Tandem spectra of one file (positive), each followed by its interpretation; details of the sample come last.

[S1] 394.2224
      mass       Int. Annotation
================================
   119.085        520   C9H11+
   131.086        594  C10H11+
   145.101        636  C11H13+
   157.101        767  C12H13+
   169.103        795
   171.115        500
   175.076        517 C11H11O2+
   183.115        517
   185.133       1000  C14H17+
   197.131        619 C15H17+ (C6H15NO6 lost)
   211.146        608
   213.125        844
   241.125        508
   257.152        659 C17H21O2+ (C4H11NO4 lost)
   259.131        744 C16H19O3+ (C5H13NO3 lost)
   299.163        710 C19H23O3+ (C2H9NO3 lost)
   317.174        682 C19H25O4+ (C2H7NO2 lost)
   317.185        895
   335.183        600
   335.191        667
   377.194        653 C21H29O6+ (NH3 lost)
   377.205        497
Annotation: Ion formula probably C21H32NO6+. Estimated probability 0.90. Elutes at 8.8 min.

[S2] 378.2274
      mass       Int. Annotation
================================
    93.070        252    C7H9+
    95.085        234   C7H11+
   105.070        691    C8H9+
   109.101        253   C8H13+
   119.085        411   C9H11+
   131.085        414  C10H11+
   143.087        255
   145.101        610  C11H13+
   157.104        229
   161.096        228 C11H13O+
   171.116        296  C13H15+
   173.097        236 C12H13O+
   183.117        252 C14H15+ (C7H17NO5 lost)
   189.095        226
   191.106        295 C12H15O2+ (C9H17NO3 lost)
   195.116        205 C15H15+ (C6H17NO5 lost)
   197.134        261
   243.136        446
   259.168        428 C17H23O2+ (C4H9NO3 lost)
   260.181        240
   283.167        600
   301.180       1000 C19H25O3+ (C2H7NO2 lost)
Annotation: Ion C21H32NO5+, likely [M+NH4]+ of C21H28O5; structure open. Estimated probability 0.80. Elutes at 8.9 min.

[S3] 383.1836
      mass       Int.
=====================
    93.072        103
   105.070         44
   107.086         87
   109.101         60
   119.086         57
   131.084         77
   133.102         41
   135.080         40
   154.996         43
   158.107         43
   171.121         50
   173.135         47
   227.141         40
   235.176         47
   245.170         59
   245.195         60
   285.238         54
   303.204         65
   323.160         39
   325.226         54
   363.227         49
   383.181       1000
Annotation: The ion is C21H28NaO5+. Another ion of the same compound would help confirm this. Elutes at 8.9 min.

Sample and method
Source: Dictyotales
MS platform: UHPLC-ESI-MS qTof
Preparation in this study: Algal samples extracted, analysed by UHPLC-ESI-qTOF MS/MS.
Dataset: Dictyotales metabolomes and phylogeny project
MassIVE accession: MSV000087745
